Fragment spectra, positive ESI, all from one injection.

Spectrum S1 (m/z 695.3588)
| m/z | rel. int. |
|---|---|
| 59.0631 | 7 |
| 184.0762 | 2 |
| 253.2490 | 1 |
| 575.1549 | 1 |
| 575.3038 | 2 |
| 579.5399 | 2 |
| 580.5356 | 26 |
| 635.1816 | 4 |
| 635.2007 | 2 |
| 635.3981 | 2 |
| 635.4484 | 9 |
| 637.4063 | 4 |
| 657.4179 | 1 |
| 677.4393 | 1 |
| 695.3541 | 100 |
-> Ion formula probably C35H57N2O8P2+. Another ion of the same compound would help confirm this. It comes off at 3.4 min.

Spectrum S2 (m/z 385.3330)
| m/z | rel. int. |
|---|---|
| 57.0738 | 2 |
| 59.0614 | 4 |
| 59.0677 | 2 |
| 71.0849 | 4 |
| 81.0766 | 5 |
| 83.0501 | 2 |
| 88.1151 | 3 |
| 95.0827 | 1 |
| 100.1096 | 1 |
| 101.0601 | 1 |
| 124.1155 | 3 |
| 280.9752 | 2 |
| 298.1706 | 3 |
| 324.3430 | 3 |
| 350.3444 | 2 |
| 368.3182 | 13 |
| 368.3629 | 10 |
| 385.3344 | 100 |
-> Small ions: 101.0601 C5H9O2+, 83.0501 C5H7O+, 71.0849 C5H11+, 59.0614 C2H7N2+. No formula scored well. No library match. It comes off at 3.5 min.

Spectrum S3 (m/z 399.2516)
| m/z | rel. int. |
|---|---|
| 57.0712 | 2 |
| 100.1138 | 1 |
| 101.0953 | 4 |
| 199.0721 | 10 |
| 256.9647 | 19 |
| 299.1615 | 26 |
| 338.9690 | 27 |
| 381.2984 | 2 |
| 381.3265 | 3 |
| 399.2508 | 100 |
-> Ion formula probably C18H40O7P+. It comes off at 3.5 min.

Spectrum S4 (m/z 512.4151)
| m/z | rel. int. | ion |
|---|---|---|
| 60.0675 | 1 |  |
| 88.1138 | 4 |  |
| 89.0629 | 1 |  |
| 100.1166 | 6 |  |
| 133.0863 | 6 | C6H13O3+ |
| 133.0992 | 2 |  |
| 177.1181 | 3 |  |
| 221.1447 | 1 |  |
| 327.2003 | 29 | C14H31O8+ |
| 327.2124 | 4 |  |
| 392.3047 | 3 |  |
| 512.4161 | 100 | C26H58NO8+ precursor |
-> [M+NH4]+ of C26H54O8; a weak lead is Dodecylheptaglycol, CCCCCCCCCCCCOCCOCCOCCOCCOCCOCCOCCO or something close to it. It comes off at 3.5 min.
Chance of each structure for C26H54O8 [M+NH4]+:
  Dodecylheptaglycol, CCCCCCCCCCCCOCCOCCOCCOCCOCCOCCOCCO (63%)
  something else (37%)

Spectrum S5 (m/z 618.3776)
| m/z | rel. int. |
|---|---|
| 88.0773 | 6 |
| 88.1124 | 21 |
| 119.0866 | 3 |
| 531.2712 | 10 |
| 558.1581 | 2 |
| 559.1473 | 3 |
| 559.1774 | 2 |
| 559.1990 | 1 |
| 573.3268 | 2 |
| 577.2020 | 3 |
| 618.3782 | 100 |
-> Small ions: 119.0866 C9H11+, 88.1124 C5H14N+. Tentative formulas, best first: C38H52NO6+ (42% of fragment height). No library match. It comes off at 3.5 min.

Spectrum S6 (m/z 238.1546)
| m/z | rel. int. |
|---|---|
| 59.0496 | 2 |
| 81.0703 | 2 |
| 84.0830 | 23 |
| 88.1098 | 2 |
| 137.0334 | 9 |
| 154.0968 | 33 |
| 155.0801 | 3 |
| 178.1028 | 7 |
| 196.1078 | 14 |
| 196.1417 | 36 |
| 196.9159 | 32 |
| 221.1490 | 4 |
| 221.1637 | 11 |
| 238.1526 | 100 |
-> Neutral losses: C3H6 to 196.1078. Small ions: 154.0968 C7H12N3O+, 81.0703 C6H9+, 59.0496 C3H7O+. No formula scored well. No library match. It comes off at 3.5 min.

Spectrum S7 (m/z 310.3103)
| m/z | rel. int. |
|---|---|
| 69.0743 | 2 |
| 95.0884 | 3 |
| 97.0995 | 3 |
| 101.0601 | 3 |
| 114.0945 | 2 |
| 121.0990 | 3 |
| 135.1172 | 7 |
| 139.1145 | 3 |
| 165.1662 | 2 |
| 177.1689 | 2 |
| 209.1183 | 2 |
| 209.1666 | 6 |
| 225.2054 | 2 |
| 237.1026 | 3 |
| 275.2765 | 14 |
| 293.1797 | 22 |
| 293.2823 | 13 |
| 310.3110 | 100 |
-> Ion formula probably C20H40NO+. This scan alone may not settle the call. It comes off at 3.5 min.

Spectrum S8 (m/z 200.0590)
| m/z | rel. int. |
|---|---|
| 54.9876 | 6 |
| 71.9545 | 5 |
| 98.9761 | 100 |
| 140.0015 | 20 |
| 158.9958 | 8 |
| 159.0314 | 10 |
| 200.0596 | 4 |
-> Probably not a sample metabolite as such: calcium adduct ion, CaC7H14NO3+. It comes off at 3.6 min.

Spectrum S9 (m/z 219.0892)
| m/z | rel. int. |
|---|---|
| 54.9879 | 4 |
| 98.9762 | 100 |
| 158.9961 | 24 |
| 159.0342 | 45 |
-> Reads as metal adduct ion. It comes off at 3.6 min.

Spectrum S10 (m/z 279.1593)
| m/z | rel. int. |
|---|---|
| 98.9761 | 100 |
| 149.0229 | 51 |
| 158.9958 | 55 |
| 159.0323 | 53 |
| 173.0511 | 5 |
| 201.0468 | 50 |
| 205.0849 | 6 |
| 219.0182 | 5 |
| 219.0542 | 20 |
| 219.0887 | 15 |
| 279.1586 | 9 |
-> Ion formula probably C16H23O4+. May be an in-source fragment. Some main peaks are unassigned, so the spectrum may be mixed. It comes off at 3.6 min.

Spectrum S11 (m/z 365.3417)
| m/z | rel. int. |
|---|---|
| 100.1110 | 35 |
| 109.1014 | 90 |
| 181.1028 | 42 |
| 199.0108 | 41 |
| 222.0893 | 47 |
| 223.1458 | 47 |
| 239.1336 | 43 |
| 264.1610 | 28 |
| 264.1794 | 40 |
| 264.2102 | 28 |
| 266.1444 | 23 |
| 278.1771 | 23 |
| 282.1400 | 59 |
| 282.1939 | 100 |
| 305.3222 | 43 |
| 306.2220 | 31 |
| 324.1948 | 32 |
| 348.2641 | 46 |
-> Neutral losses: C2H4O2 to 305.3222. Small ions: 109.1014 C8H13+. No formula scored well. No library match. It comes off at 3.6 min.

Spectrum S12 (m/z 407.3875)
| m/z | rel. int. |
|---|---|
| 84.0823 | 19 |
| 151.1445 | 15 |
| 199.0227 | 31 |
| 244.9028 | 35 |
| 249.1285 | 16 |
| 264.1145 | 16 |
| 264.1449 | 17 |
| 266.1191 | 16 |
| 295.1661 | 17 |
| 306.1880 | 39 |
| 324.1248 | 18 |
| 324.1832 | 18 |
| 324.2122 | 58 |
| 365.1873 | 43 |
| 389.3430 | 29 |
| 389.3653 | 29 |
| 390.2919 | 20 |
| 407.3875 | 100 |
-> No formula scored well. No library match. It comes off at 3.6 min.

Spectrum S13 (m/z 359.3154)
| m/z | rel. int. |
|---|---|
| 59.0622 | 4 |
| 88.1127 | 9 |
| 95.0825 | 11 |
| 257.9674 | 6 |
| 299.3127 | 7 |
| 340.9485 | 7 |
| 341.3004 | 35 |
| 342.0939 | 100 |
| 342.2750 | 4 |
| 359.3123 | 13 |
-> Ion formula probably C21H43O4+. This scan alone may not settle the call. It comes off at 3.7 min.

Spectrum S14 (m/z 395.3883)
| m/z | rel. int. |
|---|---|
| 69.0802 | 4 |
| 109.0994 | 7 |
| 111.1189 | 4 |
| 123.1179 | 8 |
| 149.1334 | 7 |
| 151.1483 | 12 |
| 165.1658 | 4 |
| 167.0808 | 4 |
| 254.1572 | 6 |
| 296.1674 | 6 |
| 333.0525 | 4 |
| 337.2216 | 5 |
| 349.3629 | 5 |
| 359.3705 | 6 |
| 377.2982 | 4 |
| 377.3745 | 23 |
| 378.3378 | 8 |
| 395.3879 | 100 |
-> Ion formula probably C26H51O2+. It comes off at 3.7 min.

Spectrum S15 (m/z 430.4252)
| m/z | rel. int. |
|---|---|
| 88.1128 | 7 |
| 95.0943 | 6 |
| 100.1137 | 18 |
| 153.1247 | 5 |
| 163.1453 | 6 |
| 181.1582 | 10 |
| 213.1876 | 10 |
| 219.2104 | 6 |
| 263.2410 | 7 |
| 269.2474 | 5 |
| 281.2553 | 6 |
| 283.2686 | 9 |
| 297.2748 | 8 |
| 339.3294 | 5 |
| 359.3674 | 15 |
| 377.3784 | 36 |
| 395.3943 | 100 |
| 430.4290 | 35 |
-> Ion formula C26H56NO3+; adduct and structure open. This scan alone may not settle the call. It comes off at 3.7 min.

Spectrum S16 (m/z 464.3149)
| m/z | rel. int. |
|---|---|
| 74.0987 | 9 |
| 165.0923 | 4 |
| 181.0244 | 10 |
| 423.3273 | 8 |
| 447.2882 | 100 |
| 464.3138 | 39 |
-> Neutral losses: NH3 to 447.2882. Tentative formulas, best first: C25H42N3O5+ (46% of fragment height); C22H46N3O5S+ (52% of fragment height). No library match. It comes off at 3.7 min.

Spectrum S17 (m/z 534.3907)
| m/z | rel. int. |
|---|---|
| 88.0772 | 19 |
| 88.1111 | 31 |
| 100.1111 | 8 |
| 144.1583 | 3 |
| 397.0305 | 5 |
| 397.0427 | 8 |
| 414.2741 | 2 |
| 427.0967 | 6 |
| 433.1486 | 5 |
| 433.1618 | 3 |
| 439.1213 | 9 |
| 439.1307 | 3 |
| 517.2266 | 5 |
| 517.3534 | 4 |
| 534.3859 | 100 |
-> Small ions: 100.1111 C6H14N+, 88.1111 C5H14N+. No formula scored well. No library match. It comes off at 3.7 min.

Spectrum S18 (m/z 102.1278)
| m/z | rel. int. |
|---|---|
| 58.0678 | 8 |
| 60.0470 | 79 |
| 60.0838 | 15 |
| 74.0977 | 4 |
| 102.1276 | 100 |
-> Ion formula probably C6H16N+. It comes off at 3.7 min.

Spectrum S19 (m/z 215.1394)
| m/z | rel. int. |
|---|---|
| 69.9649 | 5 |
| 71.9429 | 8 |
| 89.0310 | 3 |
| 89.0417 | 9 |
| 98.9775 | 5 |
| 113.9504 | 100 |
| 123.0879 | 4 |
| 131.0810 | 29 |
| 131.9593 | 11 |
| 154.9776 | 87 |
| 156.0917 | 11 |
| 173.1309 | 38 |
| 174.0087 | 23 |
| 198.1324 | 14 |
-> Ion formula probably C10H19N2O3+. Another ion of the same compound would help confirm this. Some main peaks are unassigned, so the spectrum may be mixed. It comes off at 3.7 min.

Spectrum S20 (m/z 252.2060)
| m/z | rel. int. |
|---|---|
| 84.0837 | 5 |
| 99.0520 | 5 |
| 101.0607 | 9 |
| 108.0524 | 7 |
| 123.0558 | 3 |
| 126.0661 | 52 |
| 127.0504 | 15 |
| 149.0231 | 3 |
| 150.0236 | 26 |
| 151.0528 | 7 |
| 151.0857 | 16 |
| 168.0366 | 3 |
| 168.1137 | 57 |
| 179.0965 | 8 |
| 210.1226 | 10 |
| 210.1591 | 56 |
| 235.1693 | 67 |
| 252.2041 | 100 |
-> Neutral losses: C3H6 to 210.1591. Tentative formulas, best first: C14H26N3O+ (51% of fragment height). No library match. It comes off at 3.7 min.

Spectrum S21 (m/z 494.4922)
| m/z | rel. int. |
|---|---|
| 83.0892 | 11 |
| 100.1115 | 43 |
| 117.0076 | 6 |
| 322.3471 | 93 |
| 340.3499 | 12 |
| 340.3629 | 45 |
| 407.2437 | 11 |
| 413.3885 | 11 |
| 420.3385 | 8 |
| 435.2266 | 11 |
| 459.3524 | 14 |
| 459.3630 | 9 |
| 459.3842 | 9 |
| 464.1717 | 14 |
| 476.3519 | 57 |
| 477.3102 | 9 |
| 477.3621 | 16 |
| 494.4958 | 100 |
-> Ion formula probably C32H64NO2+. This scan alone may not settle the call. It comes off at 3.7 min.

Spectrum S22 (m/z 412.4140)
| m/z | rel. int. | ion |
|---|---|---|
| 83.0870 | 4 |  |
| 100.1135 | 35 |  |
| 123.1162 | 3 |  |
| 356.2302 | 6 |  |
| 395.3874 | 100 | C26H51O2+ loss of NH3 |
| 412.4126 | 14 | C26H54NO2+ precursor |
-> C26H54NO2+; most likely C26H50O2 as [M+NH4]+. No structure assigned. This scan alone may not settle the call. It comes off at 3.8 min.

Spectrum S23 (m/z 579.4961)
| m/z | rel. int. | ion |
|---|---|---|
| 100.1132 | 2 |  |
| 119.0892 | 2 |  |
| 223.0501 | 2 |  |
| 279.2296 | 4 |  |
| 401.3365 | 1 |  |
| 403.3558 | 2 |  |
| 407.3801 | 2 |  |
| 419.3843 | 3 |  |
| 421.3664 | 4 | C27H49O3+ |
| 431.3782 | 3 |  |
| 433.3602 | 2 |  |
| 467.1522 | 2 |  |
| 523.2035 | 4 |  |
| 525.4738 | 4 |  |
| 543.4820 | 10 |  |
| 561.4886 | 44 | C36H65O4+ loss of H2O |
| 562.4958 | 3 |  |
| 579.4997 | 100 | C36H67O5+ precursor |
-> Ion formula probably C36H67O5+. This scan alone may not settle the call. It comes off at 3.8 min.

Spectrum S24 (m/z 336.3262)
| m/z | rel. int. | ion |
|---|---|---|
| 69.0718 | 3 |  |
| 81.0691 | 4 | C6H9+ |
| 83.0879 | 5 |  |
| 100.0769 | 3 |  |
| 119.0865 | 4 | C9H11+ |
| 121.0993 | 3 |  |
| 123.1166 | 3 | C9H15+ |
| 135.1189 | 4 |  |
| 149.1339 | 3 |  |
| 151.1566 | 2 |  |
| 198.1836 | 3 |  |
| 235.2362 | 6 |  |
| 252.2245 | 4 |  |
| 253.0916 | 2 |  |
| 277.2561 | 2 |  |
| 301.2840 | 13 |  |
| 319.3007 | 42 | C22H39O+ loss of NH3 |
| 336.3257 | 100 | C22H42NO+ precursor |
-> Ion formula probably C22H42NO+. It comes off at 3.8 min.

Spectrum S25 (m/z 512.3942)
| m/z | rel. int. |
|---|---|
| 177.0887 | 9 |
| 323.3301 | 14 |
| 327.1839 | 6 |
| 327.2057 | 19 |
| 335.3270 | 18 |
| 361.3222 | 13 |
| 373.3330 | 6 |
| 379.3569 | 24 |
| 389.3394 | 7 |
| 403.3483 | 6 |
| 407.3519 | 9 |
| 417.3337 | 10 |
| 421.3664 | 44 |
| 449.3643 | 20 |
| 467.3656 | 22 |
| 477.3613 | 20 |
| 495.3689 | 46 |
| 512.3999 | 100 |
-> Neutral losses: NH3 to 495.3689. No formula scored well. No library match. It comes off at 3.8 min.

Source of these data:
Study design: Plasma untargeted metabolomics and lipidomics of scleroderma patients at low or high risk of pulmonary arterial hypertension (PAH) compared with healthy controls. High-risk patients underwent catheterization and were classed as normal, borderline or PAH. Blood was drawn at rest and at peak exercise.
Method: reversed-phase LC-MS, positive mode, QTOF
Run type: pooled QC
Data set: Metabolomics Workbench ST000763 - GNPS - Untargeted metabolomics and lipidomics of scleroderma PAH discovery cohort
